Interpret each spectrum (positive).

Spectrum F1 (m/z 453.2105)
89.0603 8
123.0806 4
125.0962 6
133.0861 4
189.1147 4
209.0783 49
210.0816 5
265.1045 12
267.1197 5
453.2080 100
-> Peaks explained: 265.1045 C12H18NaO5+, 209.0783 C9H14NaO4+. Likely formula C21H34O9 ([M+Na]+, ion C21H34NaO9+). Estimated probability 0.86. RT 3.8 min.

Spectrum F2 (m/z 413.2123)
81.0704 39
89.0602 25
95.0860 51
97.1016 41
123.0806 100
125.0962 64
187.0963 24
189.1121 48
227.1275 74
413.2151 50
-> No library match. Candidate ion formulas, none certain: C16H33N2O10+ (93% of fragment height). Low-mass fragments fit 125.0962 C8H13O+, 123.0806 C8H11O+, 95.0860 C7H11+. RT 3.8 min.

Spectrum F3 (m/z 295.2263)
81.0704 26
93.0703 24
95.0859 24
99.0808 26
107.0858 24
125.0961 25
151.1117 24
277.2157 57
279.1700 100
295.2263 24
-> Likely formula C18H30O3 ([M+H]+, ion C18H31O3+). Estimated probability 0.87. RT 3.8 min.

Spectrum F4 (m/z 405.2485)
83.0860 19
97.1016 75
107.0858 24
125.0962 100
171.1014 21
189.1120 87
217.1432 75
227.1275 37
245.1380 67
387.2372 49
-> Best ion formula, uncertain: C20H37O8+. RT 3.8 min.

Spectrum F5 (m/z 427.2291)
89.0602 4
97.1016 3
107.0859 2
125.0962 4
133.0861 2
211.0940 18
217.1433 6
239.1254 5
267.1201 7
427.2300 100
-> Best ion formula, uncertain: C20H36NaO8+. RT 3.8 min.

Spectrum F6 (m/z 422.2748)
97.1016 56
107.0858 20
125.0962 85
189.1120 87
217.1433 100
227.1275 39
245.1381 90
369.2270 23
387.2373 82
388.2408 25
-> Fragments: 387.2373 C20H35O7+, 245.1381 C12H21O5+, 217.1433 C11H21O4+, 189.1120 C9H17O4+, 125.0962 C8H13O+, 97.1016 C7H13+. Best ion formula, uncertain: C20H40NO8+. RT 3.8 min.

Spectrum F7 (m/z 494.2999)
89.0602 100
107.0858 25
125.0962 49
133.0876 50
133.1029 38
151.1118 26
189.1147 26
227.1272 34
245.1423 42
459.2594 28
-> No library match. No confident formula. Low-mass fragments fit 151.1118 C10H15O+, 125.0962 C8H13O+, 89.0602 C4H9O2+. RT 3.8 min.

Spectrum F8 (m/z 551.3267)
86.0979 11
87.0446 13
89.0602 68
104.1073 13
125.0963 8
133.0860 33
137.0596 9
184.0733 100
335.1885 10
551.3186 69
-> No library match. No confident formula. Low-mass fragments fit 133.0860 C6H13O3+, 89.0602 C4H9O2+, 87.0446 C4H7O2+. RT 3.8 min.

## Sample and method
Listed for the study as a whole: Homo sapiens, environmental samples
Instrument: Orbitrap (Q-Exactive)
Study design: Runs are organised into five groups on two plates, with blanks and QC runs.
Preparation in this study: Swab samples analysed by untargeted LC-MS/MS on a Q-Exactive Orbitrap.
Material: swab
Repository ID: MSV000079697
